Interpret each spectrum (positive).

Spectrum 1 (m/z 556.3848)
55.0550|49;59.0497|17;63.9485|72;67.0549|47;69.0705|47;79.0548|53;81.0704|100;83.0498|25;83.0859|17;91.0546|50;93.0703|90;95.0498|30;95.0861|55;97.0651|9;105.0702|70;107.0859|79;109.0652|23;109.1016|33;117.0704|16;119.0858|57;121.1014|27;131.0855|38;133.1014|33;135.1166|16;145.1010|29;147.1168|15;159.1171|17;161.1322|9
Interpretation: By mass alone: 159.1171 C12H15+, 147.1168 C11H15+, 145.1010 C11H13+, 135.1166 C10H15+, 133.1014 C10H13+, 131.0855 C10H11+, 119.0858 C9H11+, 117.0704 C9H9+, 109.1016 C8H13+, 109.0652 C7H9O+, 107.0859 C8H11+, 105.0702 C8H9+, 97.0651 C6H9O+, 95.0861 C7H11+, 95.0498 C6H7O+, 93.0703 C7H9+, 91.0546 C7H7+, 83.0859 C6H11+, 83.0498 C5H7O+, 81.0704 C6H9+, 79.0548 C6H7+, 69.0705 C5H9+, 67.0549 C5H7+, 59.0497 C3H7O+. Often a marker: 91.0546 (benzyl or tropylium); isomers are possible. Formula: undetermined. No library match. tR 5.9 min.

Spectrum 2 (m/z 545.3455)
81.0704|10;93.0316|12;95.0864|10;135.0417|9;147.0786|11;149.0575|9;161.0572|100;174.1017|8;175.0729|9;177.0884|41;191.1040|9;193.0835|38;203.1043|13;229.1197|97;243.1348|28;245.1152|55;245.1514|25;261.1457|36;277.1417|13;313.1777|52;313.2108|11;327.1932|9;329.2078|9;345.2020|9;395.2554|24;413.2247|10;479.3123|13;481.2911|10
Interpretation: By mass alone: 81.0704 C6H9+. Formula: undetermined. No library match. tR 6.0 min.

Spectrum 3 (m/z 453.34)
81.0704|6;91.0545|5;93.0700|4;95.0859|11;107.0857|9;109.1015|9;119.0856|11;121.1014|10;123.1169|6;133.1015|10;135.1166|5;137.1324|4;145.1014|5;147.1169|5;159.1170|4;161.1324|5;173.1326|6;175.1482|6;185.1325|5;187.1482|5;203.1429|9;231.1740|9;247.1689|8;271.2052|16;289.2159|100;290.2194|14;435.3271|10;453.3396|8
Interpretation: By mass alone: 173.1326 C13H17+, 161.1324 C12H17+, 147.1169 C11H15+, 135.1166 C10H15+, 133.1015 C10H13+, 123.1169 C9H15+, 119.0856 C9H11+, 109.1015 C8H13+, 107.0857 C8H11+, 95.0859 C7H11+, 81.0704 C6H9+. Formula: undetermined. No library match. tR 6.0 min.

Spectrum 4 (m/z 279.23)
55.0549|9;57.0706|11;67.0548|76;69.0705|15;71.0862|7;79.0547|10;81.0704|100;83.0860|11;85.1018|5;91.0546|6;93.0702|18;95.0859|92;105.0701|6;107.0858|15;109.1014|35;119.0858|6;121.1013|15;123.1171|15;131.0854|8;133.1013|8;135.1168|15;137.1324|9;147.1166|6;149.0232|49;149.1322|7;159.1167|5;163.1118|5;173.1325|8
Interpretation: By mass alone: 149.1322 C11H17+, 147.1166 C11H15+, 137.1324 C10H17+, 135.1168 C10H15+, 85.1018 C6H13+, 83.0860 C6H11+, 79.0547 C6H7+, 71.0862 C5H11+, 69.0705 C5H9+, 67.0548 C5H7+. Formula: undetermined. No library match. tR 6.0 min.

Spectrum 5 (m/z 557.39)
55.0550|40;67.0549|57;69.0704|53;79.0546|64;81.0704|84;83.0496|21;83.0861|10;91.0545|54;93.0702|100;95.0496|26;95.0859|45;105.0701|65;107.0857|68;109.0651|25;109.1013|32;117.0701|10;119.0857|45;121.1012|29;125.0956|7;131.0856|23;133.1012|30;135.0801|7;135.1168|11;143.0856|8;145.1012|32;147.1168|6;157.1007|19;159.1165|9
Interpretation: Tentative composition C30H54NO8+. What was isolated is the M+1 isotope of that ion. Estimated probability 0.63. tR 6.0 min.

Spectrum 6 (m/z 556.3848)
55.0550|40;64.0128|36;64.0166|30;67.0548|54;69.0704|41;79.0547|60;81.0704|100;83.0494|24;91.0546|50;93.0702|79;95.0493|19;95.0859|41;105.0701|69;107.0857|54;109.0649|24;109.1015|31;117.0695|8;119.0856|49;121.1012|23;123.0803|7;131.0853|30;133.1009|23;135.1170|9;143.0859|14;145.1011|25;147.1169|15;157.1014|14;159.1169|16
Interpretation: By mass alone: 159.1169 C12H15+, 157.1014 C12H13+, 147.1169 C11H15+, 145.1011 C11H13+, 143.0859 C11H11+, 135.1170 C10H15+, 133.1009 C10H13+, 131.0853 C10H11+, 123.0803 C8H11O+, 119.0856 C9H11+, 109.1015 C8H13+, 109.0649 C7H9O+, 107.0857 C8H11+, 105.0701 C8H9+, 95.0859 C7H11+, 95.0493 C6H7O+, 93.0702 C7H9+, 91.0546 C7H7+, 83.0494 C5H7O+, 81.0704 C6H9+, 79.0547 C6H7+, 69.0704 C5H9+, 67.0548 C5H7+. Often a marker: 91.0546 (benzyl or tropylium); isomers are possible. Formula: undetermined. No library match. tR 6.0 min.

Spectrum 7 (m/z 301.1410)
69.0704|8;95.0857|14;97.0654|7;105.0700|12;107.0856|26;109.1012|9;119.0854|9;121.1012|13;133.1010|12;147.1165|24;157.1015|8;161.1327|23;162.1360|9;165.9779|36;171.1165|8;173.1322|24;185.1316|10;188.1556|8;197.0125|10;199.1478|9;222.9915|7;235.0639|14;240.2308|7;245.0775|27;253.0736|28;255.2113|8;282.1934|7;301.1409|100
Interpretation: By mass alone: 173.1322 C13H17+, 171.1165 C13H15+, 161.1327 C12H17+, 157.1015 C12H13+, 133.1010 C10H13+, 119.0854 C9H11+, 109.1012 C8H13+, 107.0856 C8H11+, 105.0700 C8H9+, 97.0654 C6H9O+, 95.0857 C7H11+, 69.0704 C5H9+. Formula: undetermined. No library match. tR 6.0 min.

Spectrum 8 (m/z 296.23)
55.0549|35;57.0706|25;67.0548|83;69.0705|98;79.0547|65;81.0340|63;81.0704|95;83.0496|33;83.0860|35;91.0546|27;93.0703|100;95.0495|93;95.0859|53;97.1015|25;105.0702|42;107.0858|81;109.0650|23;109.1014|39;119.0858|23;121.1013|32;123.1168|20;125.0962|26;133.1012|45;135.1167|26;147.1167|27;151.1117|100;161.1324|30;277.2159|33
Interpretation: A weak lead: FA 18:3;O, C18H30O3, [M+H]+. What was isolated is the M+1 isotope of that ion. Estimated probability 0.52. tR 6.0 min.

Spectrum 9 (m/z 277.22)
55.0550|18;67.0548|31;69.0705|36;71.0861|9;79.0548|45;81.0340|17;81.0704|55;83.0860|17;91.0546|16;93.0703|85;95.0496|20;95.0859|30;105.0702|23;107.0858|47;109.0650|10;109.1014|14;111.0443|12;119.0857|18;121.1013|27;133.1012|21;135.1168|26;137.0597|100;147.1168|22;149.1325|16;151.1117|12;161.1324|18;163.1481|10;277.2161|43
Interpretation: By mass alone: 71.0861 C5H11+, 69.0705 C5H9+, 67.0548 C5H7+. Formula: undetermined. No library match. tR 6.0 min.

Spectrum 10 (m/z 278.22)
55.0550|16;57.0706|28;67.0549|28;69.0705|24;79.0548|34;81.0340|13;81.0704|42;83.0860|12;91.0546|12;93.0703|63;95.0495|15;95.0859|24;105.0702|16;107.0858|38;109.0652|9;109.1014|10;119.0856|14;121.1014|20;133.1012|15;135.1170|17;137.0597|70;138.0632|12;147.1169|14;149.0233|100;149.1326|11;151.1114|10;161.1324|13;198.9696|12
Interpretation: By mass alone: 109.1014 C8H13+, 95.0859 C7H11+, 83.0860 C6H11+, 81.0704 C6H9+, 69.0705 C5H9+, 67.0549 C5H7+. Formula: undetermined. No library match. tR 6.0 min.

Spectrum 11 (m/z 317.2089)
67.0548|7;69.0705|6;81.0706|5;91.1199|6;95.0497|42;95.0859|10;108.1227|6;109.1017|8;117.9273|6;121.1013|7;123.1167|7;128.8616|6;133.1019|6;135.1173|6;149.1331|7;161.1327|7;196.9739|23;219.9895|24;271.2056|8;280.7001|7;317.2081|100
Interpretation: By mass alone: 161.1327 C12H17+, 149.1331 C11H17+, 135.1173 C10H15+, 133.1019 C10H13+, 123.1167 C9H15+, 109.1017 C8H13+, 95.0859 C7H11+, 95.0497 C6H7O+, 69.0705 C5H9+, 67.0548 C5H7+. Formula: undetermined. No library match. tR 6.1 min.

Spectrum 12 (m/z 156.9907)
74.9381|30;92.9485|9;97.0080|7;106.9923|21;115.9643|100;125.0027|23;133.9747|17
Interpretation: Likely inorganic or metal-containing ion. A better scan would help confirm this. Estimated probability 0.78. tR 6.1 min.

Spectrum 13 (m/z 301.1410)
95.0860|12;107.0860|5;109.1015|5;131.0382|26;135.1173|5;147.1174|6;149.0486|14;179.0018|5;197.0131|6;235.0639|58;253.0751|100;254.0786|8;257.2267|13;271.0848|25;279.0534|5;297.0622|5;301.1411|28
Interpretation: By mass alone: 147.1174 C11H15+, 135.1173 C10H15+, 107.0860 C8H11+, 95.0860 C7H11+. Formula: undetermined. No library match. tR 6.1 min.

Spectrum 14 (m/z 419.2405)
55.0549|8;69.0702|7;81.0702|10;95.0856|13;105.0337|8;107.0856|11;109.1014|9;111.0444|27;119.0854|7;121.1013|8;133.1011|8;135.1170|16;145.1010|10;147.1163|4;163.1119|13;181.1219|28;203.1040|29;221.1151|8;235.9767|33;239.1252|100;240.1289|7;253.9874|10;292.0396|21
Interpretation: By mass alone: 163.1119 C11H15O+, 145.1010 C11H13+, 135.1170 C10H15+, 133.1011 C10H13+, 119.0854 C9H11+, 111.0444 C6H7O2+, 109.1014 C8H13+, 107.0856 C8H11+, 95.0856 C7H11+, 81.0702 C6H9+, 69.0702 C5H9+. Formula: undetermined. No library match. tR 6.1 min.

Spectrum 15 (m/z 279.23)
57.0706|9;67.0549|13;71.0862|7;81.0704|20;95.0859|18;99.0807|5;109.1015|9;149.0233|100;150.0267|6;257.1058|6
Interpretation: By mass alone: 71.0862 C5H11+, 67.0549 C5H7+. Formula: undetermined. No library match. tR 6.1 min.

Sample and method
Sample origin: Euphorbiaceae
Mass spectrometer: Q-Exactive Plus
Study design: Crude ethyl acetate extracts of many endemic New Caledonian Euphorbiaceae plant specimens were profiled by untargeted LC-MS/MS for biodiversity and natural product discovery. Each run is a different specimen extract.
Preparation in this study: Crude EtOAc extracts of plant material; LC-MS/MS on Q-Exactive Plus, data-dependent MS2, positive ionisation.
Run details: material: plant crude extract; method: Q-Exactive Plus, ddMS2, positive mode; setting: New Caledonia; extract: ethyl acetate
Title: New Caledonian Euphorbiaceae part2
